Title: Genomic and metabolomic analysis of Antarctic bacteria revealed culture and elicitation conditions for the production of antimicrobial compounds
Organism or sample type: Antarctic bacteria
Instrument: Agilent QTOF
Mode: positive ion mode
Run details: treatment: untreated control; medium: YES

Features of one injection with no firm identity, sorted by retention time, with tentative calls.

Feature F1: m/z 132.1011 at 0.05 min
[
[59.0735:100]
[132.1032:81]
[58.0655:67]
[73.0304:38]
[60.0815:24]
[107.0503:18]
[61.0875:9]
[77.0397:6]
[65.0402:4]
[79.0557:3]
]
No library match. Formula: undetermined. Fragments with one fitting formula: 60.0815 C3H10N+, 58.0655 C3H8N+.

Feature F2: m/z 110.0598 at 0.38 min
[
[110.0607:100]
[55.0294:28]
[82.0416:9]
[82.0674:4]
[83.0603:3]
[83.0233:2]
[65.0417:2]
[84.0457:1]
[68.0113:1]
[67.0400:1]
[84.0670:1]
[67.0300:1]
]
The ion is C6H8NO+. A better scan would help confirm this.

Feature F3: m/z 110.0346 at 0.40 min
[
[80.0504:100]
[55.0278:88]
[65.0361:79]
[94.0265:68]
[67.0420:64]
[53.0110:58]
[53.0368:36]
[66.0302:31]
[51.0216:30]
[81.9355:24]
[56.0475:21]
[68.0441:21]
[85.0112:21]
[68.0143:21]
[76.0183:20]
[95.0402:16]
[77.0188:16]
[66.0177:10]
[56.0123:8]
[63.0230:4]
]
Best ion formula, uncertain: C4H4N3O+. A better scan would help confirm this. Much of the strong signal is not assigned to this ion.

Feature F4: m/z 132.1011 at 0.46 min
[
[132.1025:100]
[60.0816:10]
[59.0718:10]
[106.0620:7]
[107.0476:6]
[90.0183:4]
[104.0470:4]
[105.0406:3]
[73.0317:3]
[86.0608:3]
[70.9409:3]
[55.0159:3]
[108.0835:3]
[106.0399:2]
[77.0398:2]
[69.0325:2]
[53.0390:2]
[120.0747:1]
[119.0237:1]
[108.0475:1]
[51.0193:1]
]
Likely formula C6H13NO2 ([M+H]+, ion C6H14NO2+).

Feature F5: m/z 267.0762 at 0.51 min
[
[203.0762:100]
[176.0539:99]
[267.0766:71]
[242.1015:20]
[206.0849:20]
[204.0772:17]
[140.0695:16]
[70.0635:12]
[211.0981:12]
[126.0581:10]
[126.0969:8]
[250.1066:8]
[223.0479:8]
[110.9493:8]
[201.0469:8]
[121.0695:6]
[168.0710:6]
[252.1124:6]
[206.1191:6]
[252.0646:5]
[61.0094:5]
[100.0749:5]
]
Best ion formula, uncertain: C10H16N2NaO3S+. A better scan would help confirm this.

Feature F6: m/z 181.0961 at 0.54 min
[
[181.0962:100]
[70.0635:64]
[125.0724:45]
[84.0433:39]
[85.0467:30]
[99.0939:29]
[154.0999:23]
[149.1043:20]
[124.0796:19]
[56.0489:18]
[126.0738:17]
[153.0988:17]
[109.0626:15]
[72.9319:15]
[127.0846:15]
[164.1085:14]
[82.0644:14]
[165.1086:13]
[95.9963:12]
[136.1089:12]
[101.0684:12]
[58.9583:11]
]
Best ion formula, uncertain: C9H13N2O2+.

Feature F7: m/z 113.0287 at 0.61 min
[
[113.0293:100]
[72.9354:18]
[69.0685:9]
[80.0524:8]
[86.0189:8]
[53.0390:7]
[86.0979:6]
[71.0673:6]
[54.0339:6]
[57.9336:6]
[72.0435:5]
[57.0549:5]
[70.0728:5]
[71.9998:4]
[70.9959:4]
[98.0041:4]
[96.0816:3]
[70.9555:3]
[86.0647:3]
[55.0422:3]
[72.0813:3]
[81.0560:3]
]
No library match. Formula: undetermined. Mass differences fit HCN to 86.0189. Fragments with one fitting formula: 54.0339 C3H4N+, 53.0390 C4H5+.

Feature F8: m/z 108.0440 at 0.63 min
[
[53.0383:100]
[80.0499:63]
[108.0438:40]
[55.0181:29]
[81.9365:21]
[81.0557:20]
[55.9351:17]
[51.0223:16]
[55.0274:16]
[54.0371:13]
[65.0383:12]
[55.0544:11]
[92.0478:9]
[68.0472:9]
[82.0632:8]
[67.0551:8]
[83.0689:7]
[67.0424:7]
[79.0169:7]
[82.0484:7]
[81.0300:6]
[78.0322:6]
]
Likely formula C6H5NO ([M+H]+, ion C6H6NO+). A better scan would help confirm this.
Peak assignments: 108.0438: C6H6NO+ (precursor) | 80.0499: C5H6N+ (loss of CO) | 79.0169: C5H3O+ (loss of CH3N) | 78.0322: C5H4N+ (loss of CH2O) | 65.0383: C5H5+ (loss of HNCO) | 55.0181: C3H3O+ (loss of C3H3N) | 53.0383: C4H5+ (loss of C2HNO) | 51.0223: C4H3+ (loss of C2H3NO)
Structure candidates for C6H5NO [M+H]+, most likely first: C=C1C=CN=CC1=O (in silico): 0.05 | 5-methylidenepyridin-2-one, C=C1C=CC(=O)N=C1: 0.04 | 3-methylidenepyridin-4-one, C=C1C=NC=CC1=O: 0.03 | something else: 0.88

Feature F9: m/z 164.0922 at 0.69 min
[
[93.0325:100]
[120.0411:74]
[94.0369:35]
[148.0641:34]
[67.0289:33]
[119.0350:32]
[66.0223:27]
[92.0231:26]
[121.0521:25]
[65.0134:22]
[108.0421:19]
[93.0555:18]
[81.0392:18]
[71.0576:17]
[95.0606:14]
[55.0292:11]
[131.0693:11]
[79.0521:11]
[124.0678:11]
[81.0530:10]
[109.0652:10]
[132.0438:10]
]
[M+H]+ of C7H9N5; best candidate, uncertain: 6-dimethylaminopurine, CN(C)c1ncnc2nc[nH]c12. Class: Imidazopyrimidines.
Peak assignments: 121.0521: C5H5N4+ (loss of C2H5N) | 119.0350: C5H3N4+ (loss of C2H7N) | 95.0606: C5H7N2+ (loss of C2H3N3) | 92.0231: C4H2N3+ (loss of C3H8N2) | 67.0289: C3H3N2+ (loss of C4H7N3) | 65.0134: C3HN2+ (loss of C4H9N3) | 55.0292: C2H3N2+
Structure candidates for C7H9N5 [M+H]+, most likely first: 6-dimethylaminopurine, CN(C)c1ncnc2nc[nH]c12: 0.61 | something else: 0.39

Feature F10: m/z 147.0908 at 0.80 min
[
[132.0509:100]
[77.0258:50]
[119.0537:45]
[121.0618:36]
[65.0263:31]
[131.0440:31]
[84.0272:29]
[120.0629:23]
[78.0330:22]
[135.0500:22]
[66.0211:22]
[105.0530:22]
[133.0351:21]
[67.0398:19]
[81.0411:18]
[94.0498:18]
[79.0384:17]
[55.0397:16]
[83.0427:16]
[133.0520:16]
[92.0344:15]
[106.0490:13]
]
Best ion formula, uncertain: C9H11N2+.

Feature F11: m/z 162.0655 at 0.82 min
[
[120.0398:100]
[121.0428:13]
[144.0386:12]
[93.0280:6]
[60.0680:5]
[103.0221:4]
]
The ion is C8H8N3O+. A better scan would help confirm this. Much of the strong signal is not assigned to this ion.

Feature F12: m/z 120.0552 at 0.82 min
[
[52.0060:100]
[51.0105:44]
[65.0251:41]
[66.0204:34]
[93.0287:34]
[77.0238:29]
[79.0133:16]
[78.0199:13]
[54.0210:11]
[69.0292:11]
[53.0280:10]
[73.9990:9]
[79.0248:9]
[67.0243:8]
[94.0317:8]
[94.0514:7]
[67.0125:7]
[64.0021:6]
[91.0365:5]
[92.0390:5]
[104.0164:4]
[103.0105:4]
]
[M+H]+ of C6H5N3; best candidate, uncertain: Benzotriazole, c1ccc2n[nH]nc2c1. A better scan would help confirm this.
Structure candidates for C6H5N3 [M+H]+, most likely first: Benzotriazole, c1ccc2n[nH]nc2c1: 0.62 | 1H-pyrrolo[3,2-b]pyrrol-5-imine, N=C1C=c2[nH]ccc2=N1: 0.03 | something else: 0.35

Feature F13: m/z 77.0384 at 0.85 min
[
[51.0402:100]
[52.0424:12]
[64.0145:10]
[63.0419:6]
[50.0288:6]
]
The ion is C6H5+. This ion alone may not settle the call. Much of the strong signal is not assigned to this ion.

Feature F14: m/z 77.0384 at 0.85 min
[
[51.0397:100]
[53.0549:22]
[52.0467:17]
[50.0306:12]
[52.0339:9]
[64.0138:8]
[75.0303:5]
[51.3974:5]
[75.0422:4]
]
The ion is C6H5+. This ion alone may not settle the call. Much of the strong signal is not assigned to this ion.

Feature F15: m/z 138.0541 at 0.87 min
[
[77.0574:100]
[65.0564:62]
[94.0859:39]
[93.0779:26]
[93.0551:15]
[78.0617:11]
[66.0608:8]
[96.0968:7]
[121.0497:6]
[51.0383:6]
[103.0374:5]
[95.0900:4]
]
Best ion formula, uncertain: C7H8NO2+. A better scan would help confirm this. Much of the strong signal is not assigned to this ion.
